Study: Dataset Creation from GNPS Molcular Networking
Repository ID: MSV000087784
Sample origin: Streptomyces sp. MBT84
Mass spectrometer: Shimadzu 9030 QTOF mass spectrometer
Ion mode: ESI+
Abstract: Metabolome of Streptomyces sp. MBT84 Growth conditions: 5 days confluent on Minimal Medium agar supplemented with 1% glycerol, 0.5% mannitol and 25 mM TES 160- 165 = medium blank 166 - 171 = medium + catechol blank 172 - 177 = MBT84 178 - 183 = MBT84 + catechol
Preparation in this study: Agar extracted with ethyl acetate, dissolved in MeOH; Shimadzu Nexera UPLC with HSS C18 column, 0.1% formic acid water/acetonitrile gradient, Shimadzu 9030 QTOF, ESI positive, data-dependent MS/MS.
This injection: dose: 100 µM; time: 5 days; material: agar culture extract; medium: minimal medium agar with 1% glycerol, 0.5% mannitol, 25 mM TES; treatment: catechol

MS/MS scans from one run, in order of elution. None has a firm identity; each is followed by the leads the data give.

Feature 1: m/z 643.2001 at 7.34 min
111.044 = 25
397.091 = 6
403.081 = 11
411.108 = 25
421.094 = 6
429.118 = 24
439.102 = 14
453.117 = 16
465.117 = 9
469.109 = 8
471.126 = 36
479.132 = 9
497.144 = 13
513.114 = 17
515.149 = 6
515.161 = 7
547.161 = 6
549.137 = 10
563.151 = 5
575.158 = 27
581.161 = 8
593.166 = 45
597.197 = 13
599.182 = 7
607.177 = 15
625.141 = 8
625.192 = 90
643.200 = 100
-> Peaks explained: 625.192 C32H33O13+, 593.166 C31H29O12+. Ion formula probably C32H35O14+.

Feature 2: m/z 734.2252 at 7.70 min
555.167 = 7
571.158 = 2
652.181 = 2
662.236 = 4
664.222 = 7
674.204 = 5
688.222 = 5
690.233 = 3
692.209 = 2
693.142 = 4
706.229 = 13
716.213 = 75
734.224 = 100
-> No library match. Formula: undetermined. Losses from the precursor: H2O to 716.213, CO to 706.229.

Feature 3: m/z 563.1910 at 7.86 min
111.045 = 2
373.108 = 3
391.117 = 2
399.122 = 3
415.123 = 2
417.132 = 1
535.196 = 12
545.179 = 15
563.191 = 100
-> Fragment formulas: 545.179 C31H29O9+, 535.196 C30H31O9+, 399.122 C25H19O5+. Ion formula probably C31H31O10+.
Candidates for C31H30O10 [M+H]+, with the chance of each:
Moromycin B, CC1OC2OC3C(C)OC(c4ccc5c(c4O)C(=O)c4ccc6c(c4C5=O)C(=O)CC(C)(O)C6)CC3OC2CC1=O (0.18)
Grincamycin L, CC1OC(OC2CCC(c3ccc4c(c3O)C(=O)c3cc5c(c(O)c3C4=O)CC(C)(O)CC5=O)OC2C)C=CC1=O (0.18)
something else (0.64)

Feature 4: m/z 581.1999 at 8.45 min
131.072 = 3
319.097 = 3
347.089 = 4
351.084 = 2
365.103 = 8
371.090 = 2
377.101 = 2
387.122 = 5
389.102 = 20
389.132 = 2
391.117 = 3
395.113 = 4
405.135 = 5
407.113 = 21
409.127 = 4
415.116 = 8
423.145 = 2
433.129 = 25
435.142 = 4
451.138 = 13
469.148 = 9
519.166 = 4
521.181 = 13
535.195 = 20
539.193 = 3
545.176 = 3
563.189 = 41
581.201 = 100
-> Ion formula probably C31H33O11+. This ion alone may not settle the call.

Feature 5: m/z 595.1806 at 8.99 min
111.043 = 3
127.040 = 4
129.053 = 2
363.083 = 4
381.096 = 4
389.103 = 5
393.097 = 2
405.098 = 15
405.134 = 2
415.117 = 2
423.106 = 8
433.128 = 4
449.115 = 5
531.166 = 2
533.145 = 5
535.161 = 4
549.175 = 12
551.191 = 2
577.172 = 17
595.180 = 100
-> Fragments: 577.172 C31H29O11+, 549.175 C30H29O10+, 533.145 C29H25O10+, 423.106 C23H19O8+. Ion C31H31O12+, likely [M+H]+ of C31H30O12; structure open.

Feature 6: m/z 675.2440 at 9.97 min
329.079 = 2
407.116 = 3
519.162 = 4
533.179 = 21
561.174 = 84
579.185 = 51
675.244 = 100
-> Ion formula probably C36H36N4NaO8+.

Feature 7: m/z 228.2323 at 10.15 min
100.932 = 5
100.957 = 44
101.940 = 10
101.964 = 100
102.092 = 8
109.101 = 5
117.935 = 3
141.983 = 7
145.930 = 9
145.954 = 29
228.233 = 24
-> Likely inorganic or metal-containing ion.

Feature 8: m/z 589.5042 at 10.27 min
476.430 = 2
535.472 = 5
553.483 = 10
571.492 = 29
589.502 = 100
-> Ion formula probably C37H66NO4+. The selected precursor is its M+1 isotope peak.

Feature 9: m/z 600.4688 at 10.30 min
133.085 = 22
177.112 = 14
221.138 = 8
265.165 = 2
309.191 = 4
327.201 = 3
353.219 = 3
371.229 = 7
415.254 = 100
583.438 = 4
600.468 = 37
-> Fragments: 415.254 C18H39O10+, 221.138 C10H21O5+, 177.112 C8H17O4+, 133.085 C6H13O3+. [M+NH4]+ of C30H62O10; a weak lead is Polidocanol, CCCCCCCCCCCCOCCOCCOCCOCCOCCOCCOCCOCCOCCO or something close to it. Class: Organooxygen compounds.
Candidates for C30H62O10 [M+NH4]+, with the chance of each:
Polidocanol, CCCCCCCCCCCCOCCOCCOCCOCCOCCOCCOCCOCCOCCO (0.68)
something else (0.32)

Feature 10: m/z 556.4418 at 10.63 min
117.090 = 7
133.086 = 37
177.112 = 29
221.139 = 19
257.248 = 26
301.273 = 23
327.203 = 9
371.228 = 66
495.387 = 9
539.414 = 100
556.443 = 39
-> Peaks explained: 539.414 C28H59O9+, 371.228 C16H35O9+, 177.112 C8H17O4+, 133.086 C6H13O3+. [M+NH4]+ of C28H58O9; a weak lead is Octaethylene glycol monododecyl ether, CCCCCCCCCCCCOCCOCCOCCOCCOCCOCCOCCOCCO or something close to it. Class: Organooxygen compounds.
Candidates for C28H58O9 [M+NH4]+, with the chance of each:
Octaethylene glycol monododecyl ether, CCCCCCCCCCCCOCCOCCOCCOCCOCCOCCOCCOCCO (0.67)
something else (0.33)

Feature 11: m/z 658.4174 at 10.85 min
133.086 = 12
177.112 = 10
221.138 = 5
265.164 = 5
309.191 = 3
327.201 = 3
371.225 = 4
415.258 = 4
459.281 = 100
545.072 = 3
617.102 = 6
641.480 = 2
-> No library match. Tentative formulas, best first: C34H60NO11+, score 0.55. Assuming C34H60NO11+: assigned ions: 459.281 C20H43O11+, 133.086 C6H13O3+.

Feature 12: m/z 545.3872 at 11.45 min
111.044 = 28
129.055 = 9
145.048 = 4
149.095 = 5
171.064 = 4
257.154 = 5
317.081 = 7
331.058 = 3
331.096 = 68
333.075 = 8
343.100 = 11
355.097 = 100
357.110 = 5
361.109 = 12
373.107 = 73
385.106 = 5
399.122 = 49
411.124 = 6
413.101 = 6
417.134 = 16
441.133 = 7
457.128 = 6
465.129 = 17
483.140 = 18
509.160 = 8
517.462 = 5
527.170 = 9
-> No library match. Formula: undetermined. Small ions: 129.055 C6H9O3+, 111.044 C6H7O2+.

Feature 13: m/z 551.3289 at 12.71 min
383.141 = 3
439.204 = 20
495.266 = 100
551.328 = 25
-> Fragment formulas: 495.266 C30H40O4P+, 439.204 C26H32O4P+. Ion C34H48O4P+, likely [M+H]+ of C34H47O4P; structure open.
Candidates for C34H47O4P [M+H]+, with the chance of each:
bis(2,4-ditert-butylphenyl) phenyl phosphate, CC(C)(C)c1ccc(OP(=O)(Oc2ccccc2)Oc2ccc(C(C)(C)C)cc2C(C)(C)C)c(C(C)(C)C)c1 (0.28)
CC(C)(C)c1ccc(OP(=O)(Oc2ccc(C(C)(C)C)cc2)Oc2ccc(C(C)(C)C)cc2C(C)(C)C)cc1 (in silico) (0.03)
something else (0.69)

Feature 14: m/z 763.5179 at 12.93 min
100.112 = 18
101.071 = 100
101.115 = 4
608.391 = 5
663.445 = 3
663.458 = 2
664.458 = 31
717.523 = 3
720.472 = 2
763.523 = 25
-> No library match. Formula: undetermined. Small ions: 101.071 C4H9N2O+, 100.112 C6H14N+.

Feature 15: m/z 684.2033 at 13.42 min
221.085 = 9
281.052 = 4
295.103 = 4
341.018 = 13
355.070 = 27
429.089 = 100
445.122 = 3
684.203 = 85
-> Likely siloxane background ion.
